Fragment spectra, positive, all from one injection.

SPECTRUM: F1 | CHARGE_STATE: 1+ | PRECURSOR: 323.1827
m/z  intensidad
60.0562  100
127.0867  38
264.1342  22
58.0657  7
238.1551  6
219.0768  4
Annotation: Best ion formula, uncertain: C14H23N6O3+. (p = 0.58). RT 24 s.
Peak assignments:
  58.0657 C3H8N+
  127.0867 C6H11N2O+ (loss of C8H12N4O2)
  219.0768 C11H11N2O3+ (loss of C3H12N4)
  238.1551 C12H20N3O2+ (loss of C2H3N3O)
  264.1342 C13H18N3O3+ (loss of CH5N3)

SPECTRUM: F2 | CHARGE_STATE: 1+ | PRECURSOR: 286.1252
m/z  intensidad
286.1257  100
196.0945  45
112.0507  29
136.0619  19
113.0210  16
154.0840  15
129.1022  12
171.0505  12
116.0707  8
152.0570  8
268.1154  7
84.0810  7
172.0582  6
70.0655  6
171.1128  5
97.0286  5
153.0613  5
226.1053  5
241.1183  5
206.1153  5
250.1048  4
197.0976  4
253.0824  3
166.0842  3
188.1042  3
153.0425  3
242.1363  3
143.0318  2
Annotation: Best ion formula, uncertain: C11H21NNaO6+. This ion alone may not settle the call. (p = 0.86). RT 25 s.
Peak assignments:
  70.0655 C4H8N+
  84.0810 C5H10N+
  97.0286 C5H5O2+ (loss of C6H16NNaO4)
  113.0210 C3H6NaO3+ (loss of C8H15NO3)
  116.0707 C5H10NO2+ (loss of C6H11NaO4)
  143.0318 C4H8NaO4+ (loss of C7H13NO2)
  154.0840 C6H13NNaO2+ (loss of C5H8O4)
  166.0842 C7H13NNaO2+ (loss of C4H8O4)
  172.0582 C5H11NNaO4+ (loss of C6H10O2)
  196.0945 C8H15NNaO3+ (loss of C3H6O3)
  206.1153 C10H17NNaO2+ (loss of CH4O4)
  226.1053 C9H17NNaO4+ (loss of C2H4O2)
  242.1363 C10H21NNaO4+ (loss of CO2)
  268.1154 C11H19NNaO5+ (loss of H2O)
  286.1257 precursor

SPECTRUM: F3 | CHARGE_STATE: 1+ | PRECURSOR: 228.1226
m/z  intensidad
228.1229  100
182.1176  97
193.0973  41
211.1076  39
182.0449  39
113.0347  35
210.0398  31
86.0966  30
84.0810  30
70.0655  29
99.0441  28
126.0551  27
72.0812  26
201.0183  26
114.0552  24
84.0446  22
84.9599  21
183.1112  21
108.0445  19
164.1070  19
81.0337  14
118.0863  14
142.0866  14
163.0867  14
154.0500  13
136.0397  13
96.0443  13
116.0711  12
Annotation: Best ion formula, uncertain: C11H18NO4+. Likely class: Carboxylic acids and derivatives. (p = 0.85). RT 25 s.
Peak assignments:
  70.0655 C4H8N+ (loss of C7H10O4)
  72.0812 C4H10N+ (loss of C7H8O4)
  81.0337 C5H5O+ (loss of C6H13NO3)
  84.0446 C4H6NO+ (loss of C7H12O3)
  84.0810 C5H10N+ (loss of C6H8O4)
  86.0966 C5H12N+ (loss of C6H6O4)
  96.0443 C5H6NO+ (loss of C6H12O3)
  99.0441 C5H7O2+ (loss of C6H11NO2)
  108.0445 C6H6NO+ (loss of C5H12O3)
  114.0552 C5H8NO2+ (loss of C6H10O2)
  116.0711 C5H10NO2+ (loss of C6H8O2)
  118.0863 C5H12NO2+ (loss of C6H6O2)
  126.0551 C6H8NO2+ (loss of C5H10O2)
  142.0866 C7H12NO2+ (loss of C4H6O2)
  154.0500 C7H8NO3+ (loss of C4H10O)
  164.1070 C10H14NO+ (loss of CH2O2 + H2O)
  182.1176 C10H16NO2+ (loss of CH2O2)
  228.1229 precursor

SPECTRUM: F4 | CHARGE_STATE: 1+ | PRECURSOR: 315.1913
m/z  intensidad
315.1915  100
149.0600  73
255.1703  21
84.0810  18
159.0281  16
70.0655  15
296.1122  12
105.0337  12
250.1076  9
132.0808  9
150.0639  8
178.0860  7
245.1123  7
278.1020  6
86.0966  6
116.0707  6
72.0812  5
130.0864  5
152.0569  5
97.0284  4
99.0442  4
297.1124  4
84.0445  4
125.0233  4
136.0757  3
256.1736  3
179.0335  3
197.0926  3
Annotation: Best ion formula, uncertain: C15H27N2O5+. The call may need more than this one scan. (p = 0.65). RT 29 s.
Peak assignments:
  70.0655 C4H8N+
  72.0812 C4H10N+
  84.0445 C4H6NO+
  84.0810 C5H10N+
  86.0966 C5H12N+
  97.0284 C5H5O2+
  99.0442 C5H7O2+
  105.0337 C7H5O+
  116.0707 C5H10NO2+ (loss of C10H17NO3)
  125.0233 C6H5O3+ (loss of C9H22N2O2)
  130.0864 C6H12NO2+ (loss of C9H15NO3)
  132.0808 C9H10N+ (loss of C6H17NO5)
  136.0757 C8H10NO+ (loss of C7H17NO4)
  149.0600 C9H9O2+ (loss of C6H18N2O3)
  159.0281 C6H7O5+ (loss of C9H20N2)
  197.0926 C9H13N2O3+ (loss of C6H14O2)
  245.1123 C10H17N2O5+ (loss of C5H10)
  255.1703 C13H23N2O3+ (loss of C2H4O2)
  315.1915 precursor

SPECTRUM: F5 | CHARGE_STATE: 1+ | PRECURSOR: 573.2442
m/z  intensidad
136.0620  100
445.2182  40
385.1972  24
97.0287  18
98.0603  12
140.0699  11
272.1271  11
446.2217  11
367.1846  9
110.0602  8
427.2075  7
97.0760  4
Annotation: Low-mass fragments fit 98.0603 C5H8NO+, 97.0287 C5H5O2+. No confident formula. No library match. RT 30 s.

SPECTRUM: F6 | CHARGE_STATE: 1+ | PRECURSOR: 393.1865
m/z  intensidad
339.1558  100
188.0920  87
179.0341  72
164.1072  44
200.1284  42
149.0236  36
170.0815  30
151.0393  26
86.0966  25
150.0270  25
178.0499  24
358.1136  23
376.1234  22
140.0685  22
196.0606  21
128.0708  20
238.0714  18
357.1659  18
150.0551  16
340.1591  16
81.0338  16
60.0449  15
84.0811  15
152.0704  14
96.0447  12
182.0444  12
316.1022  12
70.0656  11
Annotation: Best ion formula, uncertain: C16H29N2O9+. (p = 0.59). RT 30 s.
Structure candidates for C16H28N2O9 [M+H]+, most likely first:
  CCCCC(=O)NCC(O)C(O)C1OC(O)(C(=O)O)CC(O)C1NC(C)=O, p=19%
  CCC(C)C(=O)NCC(O)C(O)C1OC(O)(C(=O)O)CC(O)C1NC(C)=O, p=5%
  something else, p=76%
Peak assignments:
  60.0449 C2H6NO+
  70.0656 C4H8N+
  81.0338 C5H5O+
  84.0811 C5H10N+
  86.0966 C5H12N+
  96.0447 C5H6NO+
  128.0708 C6H10NO2+
  149.0236 C8H5O3+
  150.0551 C8H8NO2+
  151.0393 C8H7O3+
  152.0704 C8H10NO2+
  164.1072 C10H14NO+
  170.0815 C8H12NO3+
  178.0499 C9H8NO3+
  179.0341 C9H7O4+
  182.0444 C8H8NO4+
  188.0920 C8H14NO4+
  196.0606 C9H10NO4+ (loss of C7H19NO5)
  200.1284 C10H18NO3+ (loss of C6H11NO6)
  316.1022 C13H18NO8+ (loss of C3H11NO)
  339.1558 C16H23N2O6+ (loss of 3 H2O)
  357.1659 C16H25N2O7+ (loss of 2 H2O)

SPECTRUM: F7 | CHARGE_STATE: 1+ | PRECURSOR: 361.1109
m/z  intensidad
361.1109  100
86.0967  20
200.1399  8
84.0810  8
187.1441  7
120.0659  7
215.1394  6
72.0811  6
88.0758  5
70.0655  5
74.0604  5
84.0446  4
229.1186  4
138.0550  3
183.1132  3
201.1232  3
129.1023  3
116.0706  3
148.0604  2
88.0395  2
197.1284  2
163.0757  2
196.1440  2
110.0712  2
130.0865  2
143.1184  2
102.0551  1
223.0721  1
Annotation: Low-mass fragments fit 143.1184 C7H15N2O+, 120.0659 C4H10NO3+, 116.0706 C5H10NO2+, 110.0712 C5H8N3+, 102.0551 C4H8NO2+, 88.0758 C4H10NO+, 88.0395 C3H6NO2+, 86.0967 C5H12N+, 84.0810 C5H10N+, 84.0446 C4H6NO+, 74.0604 C3H8NO+, 72.0811 C4H10N+, 70.0655 C4H8N+. Commonly read as 86.0967 (leucine or isoleucine immonium), 84.0810 (lysine or pipecolate immonium), 84.0446 (glutamate or glutamine fragment), though other structures fit. No confident formula. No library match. RT 30 s.

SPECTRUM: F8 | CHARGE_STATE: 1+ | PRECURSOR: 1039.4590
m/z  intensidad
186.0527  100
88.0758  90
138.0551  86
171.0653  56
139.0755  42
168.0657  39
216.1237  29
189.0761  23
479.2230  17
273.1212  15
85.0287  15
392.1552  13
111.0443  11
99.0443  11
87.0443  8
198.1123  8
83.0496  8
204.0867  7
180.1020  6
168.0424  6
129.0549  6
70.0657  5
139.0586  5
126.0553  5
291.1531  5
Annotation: Low-mass fragments fit 126.0553 C6H8NO2+, 99.0443 C5H7O2+, 88.0758 C4H10NO+, 87.0443 C4H7O2+, 85.0287 C4H5O2+, 83.0496 C5H7O+, 70.0657 C4H8N+. No confident formula. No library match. RT 31 s.

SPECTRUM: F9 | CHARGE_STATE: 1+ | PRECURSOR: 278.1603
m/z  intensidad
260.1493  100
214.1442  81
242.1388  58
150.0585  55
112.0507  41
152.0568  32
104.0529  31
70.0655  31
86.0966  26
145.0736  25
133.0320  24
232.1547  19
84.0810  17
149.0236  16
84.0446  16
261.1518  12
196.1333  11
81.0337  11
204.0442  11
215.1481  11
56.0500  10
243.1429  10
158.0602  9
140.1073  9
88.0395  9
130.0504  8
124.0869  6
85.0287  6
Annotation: Best ion formula, uncertain: C12H24NO6+. (p = 0.54). RT 32 s.
Peak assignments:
  56.0500 C3H6N+
  70.0655 C4H8N+
  81.0337 C5H5O+ (loss of C7H19NO5)
  84.0446 C4H6NO+ (loss of C8H18O5)
  84.0810 C5H10N+ (loss of C7H14O6)
  85.0287 C4H5O2+ (loss of C8H19NO4)
  86.0966 C5H12N+ (loss of C7H12O6)
  88.0395 C3H6NO2+ (loss of C9H18O4)
  130.0504 C5H8NO3+ (loss of C7H16O3)
  140.1073 C8H14NO+ (loss of C4H10O5)
  149.0236 C8H5O3+ (loss of C4H19NO3)
  196.1333 C11H18NO2+ (loss of CH6O4)
  214.1442 C11H20NO3+ (loss of CH2O2 + H2O)
  232.1547 C11H22NO4+ (loss of CH2O2)
  242.1388 C12H20NO4+ (loss of 2 H2O)
  260.1493 C12H22NO5+ (loss of H2O)

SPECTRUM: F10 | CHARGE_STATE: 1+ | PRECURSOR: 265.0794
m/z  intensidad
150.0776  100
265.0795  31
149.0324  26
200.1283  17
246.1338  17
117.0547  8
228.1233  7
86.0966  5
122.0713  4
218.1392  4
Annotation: Ion formula C10H14N2NaO5+; adduct and structure open. RT 33 s.

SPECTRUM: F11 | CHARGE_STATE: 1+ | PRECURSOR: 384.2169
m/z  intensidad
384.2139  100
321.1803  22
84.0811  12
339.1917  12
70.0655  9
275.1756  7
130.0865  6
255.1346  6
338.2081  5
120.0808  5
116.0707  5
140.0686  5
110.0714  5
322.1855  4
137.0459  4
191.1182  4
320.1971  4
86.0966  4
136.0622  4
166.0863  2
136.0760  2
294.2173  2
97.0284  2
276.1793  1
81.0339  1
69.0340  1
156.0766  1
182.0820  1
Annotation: Low-mass fragments fit 156.0766 C6H10N3O2+, 136.0760 C8H10NO+, 120.0808 C8H10N+, 116.0707 C5H10NO2+, 86.0966 C5H12N+, 84.0811 C5H10N+, 81.0339 C5H5O+, 70.0655 C4H8N+, 69.0340 C4H5O+. Commonly read as 120.0808 (phenylalanine immonium), 86.0966 (leucine or isoleucine immonium), 84.0811 (lysine or pipecolate immonium), though other structures fit. No confident formula. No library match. RT 33 s.

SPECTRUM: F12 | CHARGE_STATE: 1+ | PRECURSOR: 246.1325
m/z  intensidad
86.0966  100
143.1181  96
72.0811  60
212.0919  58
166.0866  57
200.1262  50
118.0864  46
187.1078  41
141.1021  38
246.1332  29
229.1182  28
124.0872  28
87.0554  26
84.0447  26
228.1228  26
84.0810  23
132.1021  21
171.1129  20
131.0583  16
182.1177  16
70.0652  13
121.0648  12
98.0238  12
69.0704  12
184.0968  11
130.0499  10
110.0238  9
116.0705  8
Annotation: Likely formula C11H19NO5 ([M+H]+, ion C11H20NO5+). Likely class: Carboxylic acids and derivatives. (p = 0.82). RT 33 s.
Peak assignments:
  69.0704 C5H9+ (loss of C6H11NO5)
  70.0652 C4H8N+ (loss of C7H12O5)
  72.0811 C4H10N+ (loss of C7H10O5)
  84.0447 C4H6NO+ (loss of C7H14O4)
  84.0810 C5H10N+ (loss of C6H10O5)
  86.0966 C5H12N+ (loss of C6H8O5)
  98.0238 C4H4NO2+ (loss of C7H16O3)
  110.0238 C5H4NO2+ (loss of C6H16O3)
  116.0705 C5H10NO2+ (loss of C6H10O3)
  118.0864 C5H12NO2+ (loss of C6H8O3)
  121.0648 C8H9O+ (loss of C3H11NO4)
  130.0499 C5H8NO3+ (loss of C6H12O2)
  132.1021 C6H14NO2+ (loss of C5H6O3)
  166.0866 C9H12NO2+ (loss of C2H8O3)
  182.1177 C10H16NO2+ (loss of CH2O2 + H2O)
  184.0968 C9H14NO3+ (loss of C2H6O2)
  212.0919 C10H14NO4+ (loss of CH6O)
  228.1228 C11H18NO4+ (loss of H2O)
  246.1332 precursor

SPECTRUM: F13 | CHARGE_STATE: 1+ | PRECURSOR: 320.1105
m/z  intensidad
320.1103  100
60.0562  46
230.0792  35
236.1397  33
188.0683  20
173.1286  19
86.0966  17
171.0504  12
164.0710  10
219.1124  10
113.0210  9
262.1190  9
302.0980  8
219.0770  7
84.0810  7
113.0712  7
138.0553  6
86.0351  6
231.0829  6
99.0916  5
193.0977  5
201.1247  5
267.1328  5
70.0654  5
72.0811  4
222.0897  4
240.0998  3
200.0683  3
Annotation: Best ion formula, uncertain: C14H19NNaO6+. (p = 0.50). RT 34 s.
Structure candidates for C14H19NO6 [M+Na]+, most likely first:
  O=C(O)C(Cc1ccccc1)NCC(=O)C(O)C(O)CO, p=30%
  something else, p=70%
Peak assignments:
  70.0654 C4H8N+
  72.0811 C4H10N+
  84.0810 C5H10N+
  86.0966 C5H12N+
  113.0210 C3H6NaO3+
  138.0553 C7H8NO2+ (loss of C7H11NaO4)
  164.0710 C9H10NO2+ (loss of C5H9NaO4)
  188.0683 C9H11NNaO2+ (loss of C5H8O4)
  200.0683 C10H11NNaO2+ (loss of C4H8O4)
  201.1247 C12H18NaO+ (loss of C2HNO5)
  230.0792 C11H13NNaO3+ (loss of C3H6O3)
  240.0998 C13H15NNaO2+ (loss of CH4O4)
  262.1190 C13H19NaO4+•
  320.1103 precursor

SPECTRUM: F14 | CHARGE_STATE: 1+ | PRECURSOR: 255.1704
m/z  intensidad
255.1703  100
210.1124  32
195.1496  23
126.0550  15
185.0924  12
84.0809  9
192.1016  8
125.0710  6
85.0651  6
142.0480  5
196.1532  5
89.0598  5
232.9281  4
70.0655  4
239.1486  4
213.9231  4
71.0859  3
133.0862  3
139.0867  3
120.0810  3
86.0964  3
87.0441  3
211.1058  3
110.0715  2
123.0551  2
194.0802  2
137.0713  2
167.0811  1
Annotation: Best ion formula, uncertain: C13H23N2O3+. This ion alone may not settle the call. (p = 0.54). RT 35 s.
Peak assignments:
  70.0655 C4H8N+ (loss of C9H15NO3)
  71.0859 C5H11+ (loss of C8H12N2O3)
  84.0809 C5H10N+ (loss of C8H13NO3)
  85.0651 C5H9O+ (loss of C8H14N2O2)
  86.0964 C5H12N+ (loss of C8H11NO3)
  87.0441 C4H7O2+ (loss of C9H16N2O)
  120.0810 C8H10N+ (loss of C5H13NO3)
  123.0551 C6H7N2O+ (loss of C7H16O2)
  125.0710 C6H9N2O+ (loss of C7H14O2)
  126.0550 C6H8NO2+ (loss of C7H15NO)
  137.0713 C7H9N2O+ (loss of C6H14O2)
  139.0867 C7H11N2O+ (loss of C6H12O2)
  167.0811 C8H11N2O2+ (loss of C5H12O)
  185.0924 C8H13N2O3+ (loss of C5H10)
  192.1016 C11H14NO2+ (loss of C2H9NO)
  195.1496 C11H19N2O+ (loss of C2H4O2)
  210.1124 C11H16NO3+ (loss of C2H7N)
  255.1703 precursor

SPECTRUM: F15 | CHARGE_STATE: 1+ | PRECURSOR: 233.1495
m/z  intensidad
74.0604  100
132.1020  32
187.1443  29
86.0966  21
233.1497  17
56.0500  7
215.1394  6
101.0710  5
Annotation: Likely formula C10H20N2O4 ([M+H]+, ion C10H21N2O4+). Likely class: Carboxylic acids and derivatives. (p = 0.98). RT 36 s.
Structure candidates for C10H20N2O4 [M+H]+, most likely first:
  Threonylleucine, CC(C)CC(NC(=O)C(N)C(C)O)C(=O)O, p=30%
  Thr-Ile, CCC(C)C(NC(=O)C(N)C(C)O)C(=O)O, p=10%
  something else, p=60%
Peak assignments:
  56.0500 C3H6N+ (loss of C7H15NO4)
  74.0604 C3H8NO+ (loss of C7H13NO3)
  86.0966 C5H12N+ (loss of C5H9NO4)
  101.0710 C4H9N2O+ (loss of C6H12O3)
  132.1020 C6H14NO2+ (loss of C4H7NO2)
  187.1443 C9H19N2O2+ (loss of CH2O2)
  215.1394 C10H19N2O3+ (loss of H2O)
  233.1497 precursor

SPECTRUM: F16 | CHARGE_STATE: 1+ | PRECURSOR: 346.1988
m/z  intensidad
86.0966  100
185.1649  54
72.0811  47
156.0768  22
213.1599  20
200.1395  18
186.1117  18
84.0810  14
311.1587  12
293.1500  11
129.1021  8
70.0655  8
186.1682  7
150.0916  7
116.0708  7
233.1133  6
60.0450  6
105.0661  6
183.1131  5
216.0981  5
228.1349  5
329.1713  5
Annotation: Tentatively Leu-Val-Asp, CC(C)CC(N)C(=O)NC(C(=O)NC(CC(=O)O)C(=O)O)C(C)C or a related isomer (C15H27N3O6, [M+H]+). Likely class: Polypeptides. (p = 0.50). RT 37 s.
Peak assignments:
  60.0450 C2H6NO+
  70.0655 C4H8N+
  72.0811 C4H10N+
  84.0810 C5H10N+
  86.0966 C5H12N+
  105.0661 C3H9N2O2+
  116.0708 C5H10NO2+
  129.1021 C6H13N2O+
  150.0916 C9H12NO+ (loss of C6H16N2O5)
  156.0768 C6H10N3O2+ (loss of C9H18O4)
  183.1131 C9H15N2O2+ (loss of C6H13NO4)
  185.1649 C10H21N2O+ (loss of C5H7NO5)
  186.1117 C9H16NO3+ (loss of C6H12N2O3)
  200.1395 C9H18N3O2+ (loss of C6H10O4)
  213.1599 C11H21N2O2+ (loss of C4H7NO4)
  216.0981 C8H14N3O4+ (loss of C7H14O2)
  228.1349 C10H18N3O3+ (loss of C5H10O3)
  233.1133 C9H17N2O5+ (loss of C6H11NO)
  293.1500 C15H21N2O4+ (loss of 2 H2O + NH3)
  311.1587 C15H23N2O5+ (loss of H2O + NH3)
  329.1713 C15H25N2O6+ (loss of NH3)

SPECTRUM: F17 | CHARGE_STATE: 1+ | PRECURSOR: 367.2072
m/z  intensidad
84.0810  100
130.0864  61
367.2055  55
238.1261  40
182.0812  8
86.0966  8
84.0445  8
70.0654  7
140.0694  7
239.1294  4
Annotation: Best ion formula, uncertain: C15H31N2O8+. This ion alone may not settle the call. (p = 0.87). RT 37 s.
Peak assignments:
  70.0654 C4H8N+
  84.0445 C4H6NO+
  84.0810 C5H10N+
  86.0966 C5H12N+
  130.0864 C6H12NO2+
  182.0812 C9H12NO3+ (loss of C6H19NO5)
  367.2055 precursor

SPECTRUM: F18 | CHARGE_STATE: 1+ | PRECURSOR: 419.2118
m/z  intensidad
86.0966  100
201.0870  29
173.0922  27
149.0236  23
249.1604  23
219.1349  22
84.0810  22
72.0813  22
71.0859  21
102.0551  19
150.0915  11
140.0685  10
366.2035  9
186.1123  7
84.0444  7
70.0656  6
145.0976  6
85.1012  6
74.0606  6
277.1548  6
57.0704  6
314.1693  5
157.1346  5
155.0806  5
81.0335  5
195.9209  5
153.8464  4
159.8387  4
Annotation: Likely formula C17H30N4O8 ([M+H]+, ion C17H31N4O8+). (p = 0.88). RT 38 s.
Peak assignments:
  57.0704 C4H9+
  70.0656 C4H8N+
  71.0859 C5H11+
  72.0813 C4H10N+
  74.0606 C3H8NO+
  81.0335 C5H5O+
  84.0444 C4H6NO+
  84.0810 C5H10N+
  85.1012 C6H13+
  86.0966 C5H12N+
  102.0551 C4H8NO2+
  145.0976 C6H13N2O2+
  149.0236 C8H5O3+
  150.0915 C9H12NO+
  157.1346 C8H17N2O+
  173.0922 C7H13N2O3+
  186.1123 C9H16NO3+
  201.0870 C8H13N2O4+
  219.1349 C9H19N2O4+
  249.1604 C14H21N2O2+ (loss of C3H10N2O6)
  277.1548 C15H21N2O3+ (loss of C2H10N2O5)

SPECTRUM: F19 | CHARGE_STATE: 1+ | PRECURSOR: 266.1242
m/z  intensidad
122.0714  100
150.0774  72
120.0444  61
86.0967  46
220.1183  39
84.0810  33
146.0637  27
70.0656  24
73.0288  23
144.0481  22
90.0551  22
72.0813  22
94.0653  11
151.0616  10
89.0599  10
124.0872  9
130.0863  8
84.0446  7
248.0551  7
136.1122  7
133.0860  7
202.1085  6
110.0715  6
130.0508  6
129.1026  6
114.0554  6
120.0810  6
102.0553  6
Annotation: Best ion formula, uncertain: C11H16N5O3+. This scan alone may not settle the call. (p = 0.69). RT 38 s.
Structure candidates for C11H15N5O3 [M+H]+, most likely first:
  N6-Methyl-deoxyadenosine, CNc1ncnc2c1ncn2C1CC(O)C(CO)O1, p=14%
  something else, p=86%
Peak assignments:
  70.0656 C4H8N+ (loss of C7H8N4O3)
  72.0813 C4H10N+ (loss of C7H6N4O3)
  73.0288 C3H5O2+ (loss of C8H11N5O)
  84.0446 C4H6NO+ (loss of C7H10N4O2)
  84.0810 C5H10N+ (loss of C6H6N4O3)
  86.0967 C5H12N+ (loss of C6H4N4O3)
  90.0551 C3H8NO2+ (loss of C8H8N4O)
  94.0653 C6H8N+ (loss of C5H8N4O3)
  102.0553 C4H8NO2+ (loss of C7H8N4O)
  110.0715 C5H8N3+ (loss of C6H8N2O3)
  114.0554 C5H8NO2+ (loss of C6H8N4O)
  120.0444 C7H6NO+ (loss of C4H10N4O2)
  120.0810 C8H10N+ (loss of C3H6N4O3)
  122.0714 C6H8N3+ (loss of C5H8N2O3)
  124.0872 C6H10N3+ (loss of C5H6N2O3)
  129.1026 C6H13N2O+ (loss of C5H3N3O2)
  130.0508 C5H8NO3+ (loss of C6H8N4)
  130.0863 C6H12NO2+ (loss of C5H4N4O)
  136.1122 C9H14N+ (loss of C2H2N4O3)
  150.0774 C6H8N5+ (loss of C5H8O3)
  151.0616 C6H7N4O+ (loss of C5H9NO2)
  202.1085 C10H12N5+ (loss of CH2O2 + H2O)
  220.1183 C10H14N5O+ (loss of CH2O2)

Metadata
Source: Mus musculus
Instrument: Q Exactive
Preparation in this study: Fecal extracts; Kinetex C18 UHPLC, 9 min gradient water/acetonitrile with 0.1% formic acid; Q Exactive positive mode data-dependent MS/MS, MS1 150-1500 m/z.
Material: feces
Method: C18 UHPLC, Q Exactive, positive mode
Strain: C57BL/6N
Study: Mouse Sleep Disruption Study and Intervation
